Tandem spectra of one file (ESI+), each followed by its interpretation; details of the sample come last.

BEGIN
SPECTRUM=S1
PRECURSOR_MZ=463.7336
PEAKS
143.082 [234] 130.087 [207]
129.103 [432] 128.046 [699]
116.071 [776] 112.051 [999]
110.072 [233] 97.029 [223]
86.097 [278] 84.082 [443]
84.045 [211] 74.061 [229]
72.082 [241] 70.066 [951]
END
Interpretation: By mass alone: 143.082 C6H11N2O2+, 116.071 C5H10NO2+, 112.051 C4H6N3O+, 97.029 C5H5O2+, 86.097 C5H12N+, 84.082 C5H10N+, 84.045 C4H6NO+, 74.061 C3H8NO+, 72.082 C4H10N+, 70.066 C4H8N+. Often a marker: 86.097 (leucine or isoleucine immonium), 84.082 (lysine or pipecolate immonium), 84.045 (glutamate or glutamine fragment); isomers are possible. It comes off at 421 s.

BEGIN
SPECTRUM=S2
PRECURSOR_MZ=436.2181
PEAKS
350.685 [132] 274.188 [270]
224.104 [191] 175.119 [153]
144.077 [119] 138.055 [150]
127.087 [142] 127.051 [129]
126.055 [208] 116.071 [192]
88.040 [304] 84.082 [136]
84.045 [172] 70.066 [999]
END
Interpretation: By mass alone: 144.077 C5H10N3O2+, 127.051 C5H7N2O2+, 116.071 C5H10NO2+, 88.040 C3H6NO2+, 84.082 C5H10N+, 84.045 C4H6NO+, 70.066 C4H8N+. Often a marker: 84.045 (glutamate or glutamine fragment), 70.066 (proline immonium); isomers are possible. It comes off at 423 s.

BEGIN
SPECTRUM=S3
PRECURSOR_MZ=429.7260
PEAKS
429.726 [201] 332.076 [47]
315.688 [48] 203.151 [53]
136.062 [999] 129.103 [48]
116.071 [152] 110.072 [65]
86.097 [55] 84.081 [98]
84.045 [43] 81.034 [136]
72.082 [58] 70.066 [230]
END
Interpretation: By mass alone: 116.071 C5H10NO2+, 110.072 C5H8N3+, 86.097 C5H12N+, 84.081 C5H10N+, 81.034 C5H5O+, 72.082 C4H10N+, 70.066 C4H8N+. Often a marker: 70.066 (proline immonium); isomers are possible. It comes off at 424 s.

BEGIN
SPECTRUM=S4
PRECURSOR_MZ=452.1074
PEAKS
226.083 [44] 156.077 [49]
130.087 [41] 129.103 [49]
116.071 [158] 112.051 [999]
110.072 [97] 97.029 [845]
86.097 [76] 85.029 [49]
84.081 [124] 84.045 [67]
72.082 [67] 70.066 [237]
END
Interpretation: Formula candidates: C26H18N3O3S+, score 0.24; C15H23N3O11P+, score 0.20. By mass alone: 116.071 C5H10NO2+, 112.051 C4H6N3O+, 97.029 C5H5O2+, 86.097 C5H12N+, 84.081 C5H10N+, 84.045 C4H6NO+, 72.082 C4H10N+, 70.066 C4H8N+. Often a marker: 70.066 (proline immonium); isomers are possible. It comes off at 424 s.

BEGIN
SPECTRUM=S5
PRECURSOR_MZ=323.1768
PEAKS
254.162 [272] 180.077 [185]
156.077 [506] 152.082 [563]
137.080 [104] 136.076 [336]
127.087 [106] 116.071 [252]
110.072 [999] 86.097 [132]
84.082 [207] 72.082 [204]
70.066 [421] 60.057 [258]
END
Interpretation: By mass alone: 116.071 C5H10NO2+, 110.072 C5H8N3+, 86.097 C5H12N+, 84.082 C5H10N+, 72.082 C4H10N+, 70.066 C4H8N+. Often a marker: 110.072 (histidine immonium), 84.082 (lysine or pipecolate immonium), 70.066 (proline immonium); isomers are possible. It comes off at 426 s.

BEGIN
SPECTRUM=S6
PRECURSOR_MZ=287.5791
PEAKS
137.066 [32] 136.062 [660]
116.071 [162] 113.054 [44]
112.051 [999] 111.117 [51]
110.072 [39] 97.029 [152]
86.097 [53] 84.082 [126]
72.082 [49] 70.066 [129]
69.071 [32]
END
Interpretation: By mass alone: 86.097 C5H12N+, 84.082 C5H10N+, 70.066 C4H8N+. It comes off at 427 s.

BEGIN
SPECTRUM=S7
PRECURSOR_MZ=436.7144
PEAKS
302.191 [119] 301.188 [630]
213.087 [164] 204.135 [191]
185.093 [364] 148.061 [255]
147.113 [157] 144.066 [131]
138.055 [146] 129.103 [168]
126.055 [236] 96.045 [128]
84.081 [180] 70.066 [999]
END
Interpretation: By mass alone: 147.113 C6H15N2O2+, 144.066 C6H10NO3+, 96.045 C5H6NO+, 84.081 C5H10N+, 70.066 C4H8N+. Often a marker: 84.081 (lysine or pipecolate immonium), 70.066 (proline immonium); isomers are possible. It comes off at 429 s.

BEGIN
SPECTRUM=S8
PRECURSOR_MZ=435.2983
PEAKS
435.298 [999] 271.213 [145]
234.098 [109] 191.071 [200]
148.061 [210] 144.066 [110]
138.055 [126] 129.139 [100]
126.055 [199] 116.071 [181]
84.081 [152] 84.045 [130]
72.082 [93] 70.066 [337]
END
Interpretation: Formula candidates: C23H39N4O4+, score 0.43. By mass alone: 144.066 C6H10NO3+, 129.139 C7H17N2+, 116.071 C5H10NO2+, 84.081 C5H10N+, 84.045 C4H6NO+, 72.082 C4H10N+, 70.066 C4H8N+. Often a marker: 84.081 (lysine or pipecolate immonium), 84.045 (glutamate or glutamine fragment), 70.066 (proline immonium); isomers are possible. It comes off at 432 s.

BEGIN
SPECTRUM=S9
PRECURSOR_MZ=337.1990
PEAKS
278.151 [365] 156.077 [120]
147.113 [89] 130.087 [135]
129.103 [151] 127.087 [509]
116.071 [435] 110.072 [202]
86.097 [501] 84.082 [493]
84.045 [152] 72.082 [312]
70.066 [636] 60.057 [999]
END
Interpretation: Formula candidates: C15H25N6O3+, score 0.17. By mass alone: 156.077 C6H10N3O2+, 147.113 C6H15N2O2+, 116.071 C5H10NO2+, 86.097 C5H12N+, 84.082 C5H10N+, 84.045 C4H6NO+, 72.082 C4H10N+, 70.066 C4H8N+. Often a marker: 86.097 (leucine or isoleucine immonium), 84.082 (lysine or pipecolate immonium), 84.045 (glutamate or glutamine fragment); isomers are possible. It comes off at 433 s.

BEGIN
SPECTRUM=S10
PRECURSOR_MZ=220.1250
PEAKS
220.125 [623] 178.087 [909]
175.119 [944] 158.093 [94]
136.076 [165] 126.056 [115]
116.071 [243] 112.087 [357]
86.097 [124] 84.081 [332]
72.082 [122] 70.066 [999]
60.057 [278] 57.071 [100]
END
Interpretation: Unassigned. It comes off at 434 s.

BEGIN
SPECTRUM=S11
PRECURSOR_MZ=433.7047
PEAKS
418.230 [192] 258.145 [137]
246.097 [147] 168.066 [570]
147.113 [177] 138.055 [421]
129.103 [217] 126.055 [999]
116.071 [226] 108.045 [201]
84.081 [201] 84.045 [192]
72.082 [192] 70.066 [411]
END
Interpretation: By mass alone: 147.113 C6H15N2O2+, 116.071 C5H10NO2+, 108.045 C6H6NO+, 84.081 C5H10N+, 84.045 C4H6NO+, 72.082 C4H10N+, 70.066 C4H8N+. Often a marker: 84.081 (lysine or pipecolate immonium), 84.045 (glutamate or glutamine fragment), 70.066 (proline immonium); isomers are possible. It comes off at 437 s.

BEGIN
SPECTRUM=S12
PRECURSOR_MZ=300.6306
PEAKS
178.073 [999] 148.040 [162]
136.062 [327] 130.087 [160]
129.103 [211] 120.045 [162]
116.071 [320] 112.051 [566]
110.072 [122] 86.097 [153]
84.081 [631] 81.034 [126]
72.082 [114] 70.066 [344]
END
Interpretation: By mass alone: 86.097 C5H12N+, 84.081 C5H10N+, 81.034 C5H5O+, 72.082 C4H10N+, 70.066 C4H8N+. Often a marker: 86.097 (leucine or isoleucine immonium), 84.081 (lysine or pipecolate immonium), 70.066 (proline immonium); isomers are possible. It comes off at 438 s.

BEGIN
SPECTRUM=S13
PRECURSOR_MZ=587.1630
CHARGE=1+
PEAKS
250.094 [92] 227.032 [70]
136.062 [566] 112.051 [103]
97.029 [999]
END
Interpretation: Tentative composition C20H28N8O11P+. Confidence 0.61. It comes off at 439 s.
Peak formulas, by exact mass: m/z 97.029 C5H5O2+ | m/z 112.051 C4H6N3O+

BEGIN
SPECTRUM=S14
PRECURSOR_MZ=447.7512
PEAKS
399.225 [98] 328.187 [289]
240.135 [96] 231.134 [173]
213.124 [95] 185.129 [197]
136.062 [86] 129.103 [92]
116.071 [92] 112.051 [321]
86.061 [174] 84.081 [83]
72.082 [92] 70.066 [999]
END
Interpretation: By mass alone: 116.071 C5H10NO2+, 112.051 C4H6N3O+, 86.061 C4H8NO+, 84.081 C5H10N+, 72.082 C4H10N+, 70.066 C4H8N+. Often a marker: 70.066 (proline immonium); isomers are possible. It comes off at 440 s.

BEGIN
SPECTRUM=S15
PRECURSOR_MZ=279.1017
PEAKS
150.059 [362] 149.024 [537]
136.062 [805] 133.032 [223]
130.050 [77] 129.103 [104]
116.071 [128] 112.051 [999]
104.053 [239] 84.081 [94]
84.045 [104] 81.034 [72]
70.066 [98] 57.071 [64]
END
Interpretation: The ion is C10H19N2O5S+. Likely class: Carboxylic acids and derivatives. This scan alone may not settle the call. Confidence 0.98. It comes off at 441 s.
Peak formulas, by exact mass: m/z 57.071 C4H9+ | m/z 70.066 C4H8N+ | m/z 81.034 C5H5O+ loss of C5H14N2O4S | m/z 84.045 C4H6NO+ loss of C6H13NO4S | m/z 84.081 C5H10N+ loss of C5H9NO5S | m/z 104.053 C4H10NS+ loss of C6H9NO5 | m/z 116.071 C5H10NO2+ loss of C5H9NO3S | m/z 129.103 C6H13N2O+ loss of C4H6O4S | m/z 130.050 C5H8NO3+ loss of C5H11NO2S | m/z 133.032 C5H9O2S+ loss of C5H10N2O3 | m/z 136.062 C4H10NO4+ loss of C6H9NOS | m/z 149.024 C8H5O3+ loss of C2H14N2O2S | m/z 150.059 C5H12NO2S+ loss of C5H7NO3

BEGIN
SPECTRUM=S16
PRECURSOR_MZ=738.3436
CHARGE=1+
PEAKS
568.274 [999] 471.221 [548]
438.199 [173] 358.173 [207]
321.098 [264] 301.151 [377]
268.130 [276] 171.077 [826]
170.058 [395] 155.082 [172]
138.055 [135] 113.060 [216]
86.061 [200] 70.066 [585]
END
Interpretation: By mass alone: 171.077 C7H11N2O3+, 113.060 C6H9O2+, 86.061 C4H8NO+, 70.066 C4H8N+. Often a marker: 70.066 (proline immonium); isomers are possible. It comes off at 443 s.

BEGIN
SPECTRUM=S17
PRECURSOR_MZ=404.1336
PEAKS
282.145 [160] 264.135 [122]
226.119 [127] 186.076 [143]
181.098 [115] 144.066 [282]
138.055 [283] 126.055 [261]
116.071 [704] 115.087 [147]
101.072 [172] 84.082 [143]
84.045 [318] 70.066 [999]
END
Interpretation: Formula candidates: C14H23N5O7P+, score 0.22. By mass alone: 144.066 C6H10NO3+, 116.071 C5H10NO2+, 115.087 C5H11N2O+, 101.072 C4H9N2O+, 84.082 C5H10N+, 84.045 C4H6NO+, 70.066 C4H8N+. Often a marker: 84.045 (glutamate or glutamine fragment), 70.066 (proline immonium); isomers are possible. It comes off at 444 s.

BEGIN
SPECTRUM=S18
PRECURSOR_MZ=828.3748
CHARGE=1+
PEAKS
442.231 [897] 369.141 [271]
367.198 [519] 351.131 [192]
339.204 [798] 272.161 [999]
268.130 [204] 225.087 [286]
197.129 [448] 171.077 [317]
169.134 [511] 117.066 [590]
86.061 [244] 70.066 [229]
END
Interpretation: By mass alone: 171.077 C7H11N2O3+, 117.066 C4H9N2O2+, 86.061 C4H8NO+, 70.066 C4H8N+. Often a marker: 70.066 (proline immonium); isomers are possible. It comes off at 447 s.

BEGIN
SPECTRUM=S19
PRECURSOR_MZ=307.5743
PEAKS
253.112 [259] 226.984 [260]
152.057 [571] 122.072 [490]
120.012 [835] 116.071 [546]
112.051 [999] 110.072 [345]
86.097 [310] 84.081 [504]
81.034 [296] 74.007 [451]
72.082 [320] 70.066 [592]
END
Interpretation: By mass alone: 86.097 C5H12N+, 84.081 C5H10N+, 81.034 C5H5O+, 72.082 C4H10N+, 70.066 C4H8N+. Often a marker: 86.097 (leucine or isoleucine immonium), 84.081 (lysine or pipecolate immonium), 70.066 (proline immonium); isomers are possible. It comes off at 448 s.

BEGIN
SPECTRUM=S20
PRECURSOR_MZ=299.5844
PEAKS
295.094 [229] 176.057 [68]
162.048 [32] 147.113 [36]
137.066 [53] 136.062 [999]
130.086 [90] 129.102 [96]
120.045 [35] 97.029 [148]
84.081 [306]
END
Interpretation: By mass alone: 97.029 C5H5O2+, 84.081 C5H10N+. Often a marker: 84.081 (lysine or pipecolate immonium); isomers are possible. It comes off at 449 s.

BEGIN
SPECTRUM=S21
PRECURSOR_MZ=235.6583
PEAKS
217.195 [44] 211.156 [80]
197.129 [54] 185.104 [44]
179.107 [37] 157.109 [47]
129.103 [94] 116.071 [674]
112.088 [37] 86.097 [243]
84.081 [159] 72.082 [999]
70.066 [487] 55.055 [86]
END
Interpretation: Unknown. It comes off at 449 s.

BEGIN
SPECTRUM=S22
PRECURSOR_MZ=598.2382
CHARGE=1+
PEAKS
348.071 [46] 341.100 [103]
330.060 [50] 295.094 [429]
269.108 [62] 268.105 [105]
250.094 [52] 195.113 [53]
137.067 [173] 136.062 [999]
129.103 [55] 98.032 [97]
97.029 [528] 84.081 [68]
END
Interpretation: C26H32N9O8+; most likely C26H31N9O8 as [M+H]+. No structure assigned. Likely class: Carboxylic acids and derivatives. This scan alone may not settle the call. Confidence 0.89. It comes off at 449 s.
Peak formulas, by exact mass: m/z 84.081 C5H10N+ | m/z 97.029 C5H5O2+ | m/z 129.103 C6H13N2O+ | m/z 195.113 C10H15N2O2+ | m/z 269.108 C19H13N2+ | m/z 330.060 C12H8N7O5+ | m/z 348.071 C12H10N7O6+

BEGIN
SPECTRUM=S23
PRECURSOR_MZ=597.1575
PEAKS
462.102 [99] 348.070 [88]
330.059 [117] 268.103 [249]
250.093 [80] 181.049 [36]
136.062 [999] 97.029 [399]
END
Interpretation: [M+H]+ of C20H25N10O10P; a weak lead is Nc1ncnc2c1ncn2C1OC(COP(=O)(O)OC2C(CO)OC(n3cnc4c(N)ncnc43)C2O)C(O)C1O or something close to it. Likely class: Purine nucleotides. Confidence 0.52. It comes off at 450 s.
Candidates for C20H25N10O10P [M+H]+, with the chance of each: Nc1ncnc2c1ncn2C1OC(COP(=O)(O)OC2C(CO)OC(n3cnc4c(N)ncnc43)C2O)C(O)C1O (32%) | Nc1ncnc2c1ncn2C1OC(COP(=O)(O)OC2C(O)C(CO)OC2n2cnc3c(N)ncnc32)C(O)C1O (10%) | Nc1ncnc2c1ncn2C1OC(COP(=O)(O)OCC2OC(n3cnc4c(N)ncnc43)C(O)C2O)C(O)C1O (4%) | COC1OC(n2cnc3c(N)ncnc32)C(O)C1OP(=O)(O)OCC1OC(n2cnc3c(N)ncnc32)C(O)C1O (4%) | none of these (50%)
Peak formulas, by exact mass: m/z 97.029 C5H5O2+

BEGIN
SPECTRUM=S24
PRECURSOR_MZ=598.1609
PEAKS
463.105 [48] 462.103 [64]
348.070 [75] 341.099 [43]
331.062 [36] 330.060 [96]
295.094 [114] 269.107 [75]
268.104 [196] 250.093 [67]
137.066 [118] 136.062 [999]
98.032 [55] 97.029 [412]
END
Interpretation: [M+H]+ of C20H25N10O10P; a weak lead is Nc1ncnc2c1ncn2C1OC(COP(=O)(O)OC2C(CO)OC(n3cnc4c(N)ncnc43)C2O)C(O)C1O or something close to it. Likely class: Purine nucleotides. What was isolated is the M+1 isotope of that ion. Confidence 0.52. It comes off at 450 s.

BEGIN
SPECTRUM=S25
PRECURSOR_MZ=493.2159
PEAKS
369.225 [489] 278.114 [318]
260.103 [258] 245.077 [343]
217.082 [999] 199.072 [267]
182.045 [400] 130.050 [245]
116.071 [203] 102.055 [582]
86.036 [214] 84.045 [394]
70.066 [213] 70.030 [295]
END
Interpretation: By mass alone: 130.050 C5H8NO3+, 116.071 C5H10NO2+, 102.055 C4H8NO2+, 84.045 C4H6NO+, 70.066 C4H8N+, 70.030 C3H4NO+. Often a marker: 84.045 (glutamate or glutamine fragment), 70.066 (proline immonium); isomers are possible. It comes off at 450 s.

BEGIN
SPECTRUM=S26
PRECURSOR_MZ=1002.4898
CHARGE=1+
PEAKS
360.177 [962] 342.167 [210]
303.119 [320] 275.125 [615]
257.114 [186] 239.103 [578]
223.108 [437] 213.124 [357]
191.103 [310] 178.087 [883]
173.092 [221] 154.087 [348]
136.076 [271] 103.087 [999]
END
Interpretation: By mass alone: 173.092 C7H13N2O3+, 103.087 C4H11N2O+. It comes off at 453 s.

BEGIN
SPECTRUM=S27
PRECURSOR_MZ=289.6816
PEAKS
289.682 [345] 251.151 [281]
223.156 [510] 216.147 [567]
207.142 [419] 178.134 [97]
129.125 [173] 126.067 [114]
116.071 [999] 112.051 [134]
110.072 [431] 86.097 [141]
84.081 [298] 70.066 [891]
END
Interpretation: By mass alone: 86.097 C5H12N+, 84.081 C5H10N+, 70.066 C4H8N+. Often a marker: 84.081 (lysine or pipecolate immonium), 70.066 (proline immonium); isomers are possible. It comes off at 454 s.

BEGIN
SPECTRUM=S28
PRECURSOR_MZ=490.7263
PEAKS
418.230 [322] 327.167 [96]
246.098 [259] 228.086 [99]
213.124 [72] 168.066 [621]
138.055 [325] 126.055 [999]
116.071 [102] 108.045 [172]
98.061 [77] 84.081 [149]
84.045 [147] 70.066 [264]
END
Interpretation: By mass alone: 116.071 C5H10NO2+, 108.045 C6H6NO+, 98.061 C5H8NO+, 84.081 C5H10N+, 84.045 C4H6NO+, 70.066 C4H8N+. Often a marker: 70.066 (proline immonium); isomers are possible. It comes off at 454 s.

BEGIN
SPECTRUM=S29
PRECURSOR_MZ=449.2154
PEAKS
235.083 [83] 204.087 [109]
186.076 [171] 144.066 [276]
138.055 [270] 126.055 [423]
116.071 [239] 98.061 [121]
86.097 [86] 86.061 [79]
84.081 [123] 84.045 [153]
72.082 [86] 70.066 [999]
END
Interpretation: By mass alone: 144.066 C6H10NO3+, 116.071 C5H10NO2+, 98.061 C5H8NO+, 86.097 C5H12N+, 86.061 C4H8NO+, 84.081 C5H10N+, 84.045 C4H6NO+, 72.082 C4H10N+, 70.066 C4H8N+. Often a marker: 84.045 (glutamate or glutamine fragment), 70.066 (proline immonium); isomers are possible. It comes off at 456 s.

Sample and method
Source: Mus musculus
Mass spectrometer: Q-Exactive
Study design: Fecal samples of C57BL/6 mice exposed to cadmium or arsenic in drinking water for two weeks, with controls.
Time: 2 weeks exposure
Method: nanoLC Q-Exactive positive DDA
Material: feces
Strain: C57BL/6
Medium: drinking water
Title: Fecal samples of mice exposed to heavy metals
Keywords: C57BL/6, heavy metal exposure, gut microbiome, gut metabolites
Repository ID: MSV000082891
